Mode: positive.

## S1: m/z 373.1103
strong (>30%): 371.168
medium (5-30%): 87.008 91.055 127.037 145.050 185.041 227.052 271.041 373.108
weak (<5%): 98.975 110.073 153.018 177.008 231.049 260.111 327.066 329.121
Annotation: By mass alone: 91.055 C7H7+, 87.008 C3H3O3+. No formula scored well. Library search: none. Elutes at 210 s.

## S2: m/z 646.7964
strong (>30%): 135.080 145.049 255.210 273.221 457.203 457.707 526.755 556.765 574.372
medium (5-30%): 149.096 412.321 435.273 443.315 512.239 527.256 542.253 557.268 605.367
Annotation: No formula scored well. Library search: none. Elutes at 235 s.

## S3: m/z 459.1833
strong (>30%): 415.194 [C18H32NaO9+ loss of CO2] 459.183 [C19H32NaO11+ (precursor)]
medium (5-30%): 112.087 147.043 [C9H7O2+] 211.131 [C10H20NaO3+] 296.115 373.183 [C16H30NaO8+ loss of C3H2O3] 374.184 397.181 [C18H30NaO8+ loss of CH2O3] 416.197 441.171 [C19H30NaO10+ loss of H2O]
weak (<5%): 129.101 149.094 [C8H14NaO+] 163.037 [C7H8NaO3+] 219.027 289.055 [C11H13O9+] 371.171 [C18H27O8+ loss of CH5NaO3] 413.178 [C18H30NaO9+ loss of CH2O2]
Annotation: Ion C19H32NaO11+, likely [M+Na]+ of C19H32O11; structure open. Elutes at 208 s.

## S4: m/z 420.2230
strong (>30%): 116.071 [C5H10NO2+] 240.159 [C13H22NO3+]
medium (5-30%): 70.065 [C4H8N+] 93.070 [C7H9+] 125.094 127.037 129.102 135.114 137.095 145.051 147.080 [C10H11O+] 153.126 161.095 [C11H13O+] 165.091 [C10H13O2+] 194.152 207.103 [C15H13N+•] 241.162 259.087
Annotation: Ion C19H34NO9+, likely [M+H]+ of C19H33NO9; structure open. A better scan would help confirm this. Elutes at 209 s.

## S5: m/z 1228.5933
strong (>30%): 1228.594 [C56H94NO28+ (precursor)]
medium (5-30%): 303.049 [C15H11O7+] 610.391 772.445 [C39H66NO14+] 1048.529 [C50H82NO22+] 1049.533 1210.584 [C56H92NO27+ loss of H2O] 1211.599
weak (<5%): 145.046 255.208 273.220 [C19H29O+] 435.279 [C28H37NO3+•] 592.383 765.185 773.449 1066.545 1212.577 [C56H92O28+•] 1213.593
Annotation: Ion C56H94NO28+, likely [M+H]+ of C56H93NO28; structure open. Elutes at 217 s.
Ranked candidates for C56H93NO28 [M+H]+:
CC1C2NCC(COC3OC(CO)C(O)C(O)C3O)CC2(O)OC2CC3C4CCC5CC(OC6OC(CO)C(OC7OC(CO)C(O)C(OC8OCC(O)C(O)C8O)C7OC7OC(CO)C(O)C(O)C7O)C(O)C6O)CCC5(C)C4CCC3(C)C21 7%
CC1C2C(CC3C4CCC5CC(OC6OC(CO)C(OC7OC(CO)C(O)C(OC8OCC(O)C(O)C8O)C7OC7OC(CO)C(O)C(O)C7O)C(O)C6O)CCC5(C)C4CCC32C)OC12NCC(COC1OC(CO)C(O)C(O)C1O)CC2O (in silico) 3%
not listed 90%

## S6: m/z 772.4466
strong (>30%): 592.383 [C33H54NO8+] 754.435 [C39H64NO13+ loss of H2O] 772.448
medium (5-30%): 255.209 [C19H27+] 435.273 [C25H39O6+] 436.278 593.387 610.393 [C33H56NO9+] 755.439 756.446
weak (<5%): 161.129 256.213 273.220 [C19H29O+] 545.346 575.356 [C33H51O8+] 594.388 611.398 757.449
Annotation: Ion C39H66NO14+, likely [M+H]+ of C39H65NO14; structure open. Class: Steroids and steroid derivatives. Elutes at 217 s.

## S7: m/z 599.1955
strong (>30%): 107.049 [C7H7O+ hydroxybenzyl] 259.060 [C14H11O5+] 301.072 [C16H13O6+] 329.102 [C18H17O6+] 341.102 [C19H17O6+] 353.102 365.101 383.111 395.112 407.113 419.113 [C24H19O7+] 431.128
medium (5-30%): 235.060 [C12H11O5+] 247.061 [C13H11O5+] 449.122 [C25H21O8+] 461.126 [C19H25O13+] 479.133 [C26H23O9+] 497.142 [C26H25O10+]
Annotation: Likely Phloretin + C-Hex, C-Hex, O=C(CCc1ccc(O)cc1)c1c(O)c(C2OC(CO)C(O)C(O)C2O)c(O)c(C2OC(CO)C(O)C(O)C2O)c1O (C27H34O15, [M+H]+). Class: Linear 1,3-diarylpropanoids. Elutes at 227 s.
Ranked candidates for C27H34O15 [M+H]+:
Phloretin + C-Hex, C-Hex, O=C(CCc1ccc(O)cc1)c1c(O)c(C2OC(CO)C(O)C(O)C2O)c(O)c(C2OC(CO)C(O)C(O)C2O)c1O 76%
O=C(CCc1cc(C2OC(CO)C(O)C(O)C2O)c(O)c(C2OC(CO)C(O)C(O)C2O)c1)c1c(O)cc(O)cc1O 4%
not listed 20%

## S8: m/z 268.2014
strong (>30%): 81.045 [C4H5N2+] 107.060 [C6H7N2+] 124.086 [C6H10N3+] 125.070 [C6H9N2O+] 142.097 [C6H12N3O+] 250.191 [C14H24N3O+ loss of H2O]
medium (5-30%): 95.060 [C5H7N2+] 126.072 251.194 268.201 [C14H26N3O2+ (precursor)]
weak (<5%): 83.060 [C4H7N2+] 96.064 97.078 109.099 143.100
Annotation: [M+H]+ of C14H25N3O2; best candidate, uncertain: CCCCCCCC(=O)NC(CO)Cc1cnc[nH]1. Class: Fatty Acyls. Elutes at 228 s.
Ranked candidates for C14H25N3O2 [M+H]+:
CCCCCCCC(=O)NC(CO)Cc1cnc[nH]1 64%
not listed 36%

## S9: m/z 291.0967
strong (>30%): 130.064 [C9H8N+] 159.092 [C10H11N2+] 170.060 [C11H8NO+] 185.070 [C11H9N2O+] 188.069 [C11H10NO2+]
medium (5-30%): 118.065 [C8H8N+] 132.080 [C9H10N+] 142.064 [C10H8N+] 146.059 [C9H8NO+] 157.075 158.082 160.094 183.091 [C12H11N2+] 184.075 [C12H10NO+] 200.072 201.103 [C12H13N2O+ loss of C2H2O4] 227.080 [C13H11N2O2+ loss of CH2O2 + H2O] 245.091 [C13H13N2O3+ loss of CH2O2]
Annotation: [M+H]+ of C14H14N2O5; best candidate, uncertain: Malonyltryptophan, O=C(O)CC(=O)NC(Cc1c[nH]c2ccccc12)C(=O)O. Class: Carboxylic acids and derivatives. Elutes at 210 s.
Ranked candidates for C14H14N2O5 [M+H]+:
Malonyltryptophan, O=C(O)CC(=O)NC(Cc1c[nH]c2ccccc12)C(=O)O 67%
not listed 33%

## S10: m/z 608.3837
strong (>30%): 89.060 [C4H9O2+] 133.085 [C6H13O3+] 219.101 [C13H15O3+] 303.048 592.382
medium (5-30%): 177.112 [C8H17O4+] 255.209 [C19H27+] 259.097 [C15H15O4+] 273.222 [C19H29O+] 304.051 323.093 435.273 439.182 574.374 590.367 591.360 [C26H55O14+ loss of NH3] 593.379 608.378 [C26H58NO14+ (precursor)]
Annotation: Ion formula probably C26H58NO14+. Class: Organooxygen compounds. A better scan would help confirm this. Elutes at 231 s.

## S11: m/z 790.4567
strong (>30%): 592.383 [C33H54NO8+] 593.386 754.435 [C39H64NO13+ loss of 2 H2O] 772.446 [C39H66NO14+ loss of H2O] 773.449
medium (5-30%): 255.209 [C19H27+] 435.272 [C25H39O6+] 436.275 594.389 610.393 [C33H56NO9+] 611.397 755.439 756.438 774.450
weak (<5%): 256.213 273.221 [C19H29O+] 545.345 575.355
Annotation: Ion formula probably C39H68NO15+. This ion alone may not settle the call. Elutes at 228 s.

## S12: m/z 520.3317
strong (>30%): 89.059 [C4H9O2+] 133.085 [C6H13O3+] 177.113 [C8H17O4+]
medium (5-30%): 129.097 134.088 147.080 [C10H11O+] 163.038 [C9H7O3+] 175.098 178.113 221.137 [C10H21O5+] 229.154 261.125 262.131 265.165 [C12H25O6+] 274.176 359.199 423.151 503.298
Annotation: Likely undecaethylene glycol, OCCOCCOCCOCCOCCOCCOCCOCCOCCOCCOCCO (C22H46O12, [M+NH4]+). Elutes at 221 s.
Ranked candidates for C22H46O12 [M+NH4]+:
undecaethylene glycol, OCCOCCOCCOCCOCCOCCOCCOCCOCCOCCOCCO 90%
not listed 10%

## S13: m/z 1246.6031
strong (>30%): 1228.594 [C56H94NO28+ loss of H2O] 1229.594 [C56H95NO28+•]
medium (5-30%): 163.059 273.221 [C19H29O+] 295.104 592.386 610.394 772.446 [C39H66NO14+] 773.452 1048.532 1049.525 1210.589 [C56H92NO27+ loss of 2 H2O] 1211.588 [C56H93NO27+•] 1230.599 1231.593 1246.604 [C56H96NO29+ (precursor)]
weak (<5%): 430.331 [C27H44NO3+] 611.399
Annotation: Ion formula probably C56H96NO29+. This ion alone may not settle the call. Elutes at 228 s.

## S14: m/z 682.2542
strong (>30%): 145.050 [C6H9O4+] 153.018 [C7H5O4+] 273.076 [C15H13O5+]
medium (5-30%): 85.027 97.027 [C5H5O2+] 105.018 [C3H5O4+] 127.039 [C6H7O3+] 154.022 159.029 [C6H7O5+] 163.039 [C9H7O3+] 213.040 231.048 249.058 355.176 [C18H27O7+] 511.173 601.209 [C27H37O15+ loss of CH7NO3] 622.026 643.219
Annotation: Ion formula probably C28H44NO18+. Elutes at 211 s.

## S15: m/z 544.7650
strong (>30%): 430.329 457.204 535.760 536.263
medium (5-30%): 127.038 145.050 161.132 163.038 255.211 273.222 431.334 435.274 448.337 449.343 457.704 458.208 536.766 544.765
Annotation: By mass alone: 161.132 C12H17+. No formula scored well. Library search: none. Elutes at 233 s.

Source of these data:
Source given for the study: food metagenome
Instrument: maXis
Study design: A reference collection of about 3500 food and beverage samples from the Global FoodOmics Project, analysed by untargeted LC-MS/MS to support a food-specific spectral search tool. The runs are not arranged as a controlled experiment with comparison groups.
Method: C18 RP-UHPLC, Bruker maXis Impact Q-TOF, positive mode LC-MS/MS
Material: food and beverage
Extract: ethanol
Dataset: Global Foodomics dataset 3500
MassIVE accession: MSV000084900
